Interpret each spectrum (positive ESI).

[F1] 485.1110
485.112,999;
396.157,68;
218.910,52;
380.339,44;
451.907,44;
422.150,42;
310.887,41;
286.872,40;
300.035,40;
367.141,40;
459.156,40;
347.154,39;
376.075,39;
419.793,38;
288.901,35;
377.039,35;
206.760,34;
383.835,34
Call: Ion formula probably C23H21F3N2NaO3S+. Another ion of the same compound would help confirm this. RT = 9.1 min

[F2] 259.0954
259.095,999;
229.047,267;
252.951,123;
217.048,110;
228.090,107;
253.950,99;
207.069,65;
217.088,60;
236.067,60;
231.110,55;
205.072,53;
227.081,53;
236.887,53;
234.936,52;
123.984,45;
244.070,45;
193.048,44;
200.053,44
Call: Composition C15H15O4+; not identified further. This scan alone may not settle the call. RT = 8.9 min

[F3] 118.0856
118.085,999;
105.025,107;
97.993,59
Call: Ion formula probably C5H12NO2+. This scan alone may not settle the call. RT = 9.1 min

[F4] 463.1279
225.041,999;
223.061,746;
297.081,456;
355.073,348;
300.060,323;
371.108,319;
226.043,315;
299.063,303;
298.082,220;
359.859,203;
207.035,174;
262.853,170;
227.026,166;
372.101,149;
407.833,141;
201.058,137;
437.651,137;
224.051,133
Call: Ion formula probably C23H22F3N2O3S+. RT = 9.1 min.
Peak formulas, by exact mass: 201.058 C9H13O3S+; 223.061 C12H8F3N+•; 297.081 C20H10FN2+; 371.108 C22H18F3S+ (loss of CH4N2O3); 372.101 C21H17F3NS+ (loss of C2H5NO3)

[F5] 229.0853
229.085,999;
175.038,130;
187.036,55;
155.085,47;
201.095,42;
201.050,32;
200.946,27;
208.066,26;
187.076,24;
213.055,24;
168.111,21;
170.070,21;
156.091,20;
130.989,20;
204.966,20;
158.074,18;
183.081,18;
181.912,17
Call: Composition C14H13O3+; not identified further. RT = 9.3 min

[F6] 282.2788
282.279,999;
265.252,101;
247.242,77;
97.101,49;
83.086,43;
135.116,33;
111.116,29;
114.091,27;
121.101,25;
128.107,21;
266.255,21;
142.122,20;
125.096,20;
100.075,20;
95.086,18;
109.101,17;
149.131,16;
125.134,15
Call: Tentatively the lipid FA 18:1 amide (C18H35NO, [M+H]+). RT = 9.4 min.
Peak formulas, by exact mass: 83.086 C6H11+; 95.086 C7H11+; 97.101 C7H13+; 100.075 C5H10NO+; 109.101 C8H13+; 111.116 C8H15+; 114.091 C6H12NO+; 121.101 C9H13+; 125.096 C8H13O+; 128.107 C7H14NO+; 135.116 C10H15+; 142.122 C8H16NO+; 247.242 C18H31+ (loss of H2O + NH3); 265.252 C18H33O+ (loss of NH3); 282.279 precursor

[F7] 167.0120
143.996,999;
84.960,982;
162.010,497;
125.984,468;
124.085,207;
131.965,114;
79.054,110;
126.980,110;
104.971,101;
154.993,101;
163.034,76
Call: Reads as calcium adduct ion (CaC5H7N2O2+). This scan alone may not settle the call. RT = 8.9 min

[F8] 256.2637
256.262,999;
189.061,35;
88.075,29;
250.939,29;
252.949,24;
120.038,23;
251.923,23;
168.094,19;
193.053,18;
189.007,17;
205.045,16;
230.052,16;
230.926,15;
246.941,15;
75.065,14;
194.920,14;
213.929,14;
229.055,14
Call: Ion formula probably C16H34NO+. This scan alone may not settle the call. RT = 9.2 min

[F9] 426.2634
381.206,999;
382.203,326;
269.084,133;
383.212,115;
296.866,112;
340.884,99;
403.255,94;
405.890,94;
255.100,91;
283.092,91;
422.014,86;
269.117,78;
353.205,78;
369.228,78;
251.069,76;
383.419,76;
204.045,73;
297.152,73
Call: Ion formula probably C26H36NO4+. RT = 8.9 min.
Peak formulas, by exact mass: 255.100 C16H15O3+; 269.117 C17H17O3+; 381.206 C24H29O4+ (loss of C2H7N)

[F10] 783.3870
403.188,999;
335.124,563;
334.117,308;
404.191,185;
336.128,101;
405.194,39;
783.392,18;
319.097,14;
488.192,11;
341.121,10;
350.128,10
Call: Ion formula probably C48H56NaO8+. Class: Coumarins and derivatives. RT = 9.3 min.
Peak formulas, by exact mass: 334.117 C19H19NaO4+•; 335.124 C19H20NaO4+; 783.392 precursor

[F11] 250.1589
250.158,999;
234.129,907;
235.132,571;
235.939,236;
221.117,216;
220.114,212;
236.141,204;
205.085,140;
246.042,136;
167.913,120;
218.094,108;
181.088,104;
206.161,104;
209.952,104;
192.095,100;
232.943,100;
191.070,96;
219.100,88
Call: Composition C18H20N+; not identified further. This scan alone may not settle the call. RT = 9.1 min

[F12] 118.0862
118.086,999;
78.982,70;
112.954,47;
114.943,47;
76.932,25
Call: Composition C5H12NO2+; not identified further. RT = 9.6 min

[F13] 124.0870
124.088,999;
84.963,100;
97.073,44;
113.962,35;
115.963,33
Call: Composition C6H10N3+; not identified further. This scan alone may not settle the call. RT = 9.4 min

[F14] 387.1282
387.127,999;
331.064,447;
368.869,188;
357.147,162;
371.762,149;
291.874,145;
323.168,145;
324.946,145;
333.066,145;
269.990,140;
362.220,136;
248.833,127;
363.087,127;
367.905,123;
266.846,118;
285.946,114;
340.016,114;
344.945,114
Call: Ion formula probably C22H19N4OS+. This scan alone may not settle the call. Some main peaks are unassigned, so the spectrum may be mixed. RT = 9.1 min

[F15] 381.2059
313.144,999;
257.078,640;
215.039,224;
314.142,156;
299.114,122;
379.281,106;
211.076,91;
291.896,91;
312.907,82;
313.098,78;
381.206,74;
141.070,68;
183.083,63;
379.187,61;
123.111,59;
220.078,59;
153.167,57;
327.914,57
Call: Ion formula probably C24H29O4+. This scan alone may not settle the call. RT = 9.5 min

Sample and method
Sample origin: Citrus sinensis
Mass spectrometer: maXis 4G
Preparation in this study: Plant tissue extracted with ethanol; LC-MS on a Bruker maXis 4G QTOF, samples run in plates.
Strain: Parson Brown
Health: Sick
Material: Leaf
Hlb disease rating: 4
Genotype: rootstock: Sour Orange
Data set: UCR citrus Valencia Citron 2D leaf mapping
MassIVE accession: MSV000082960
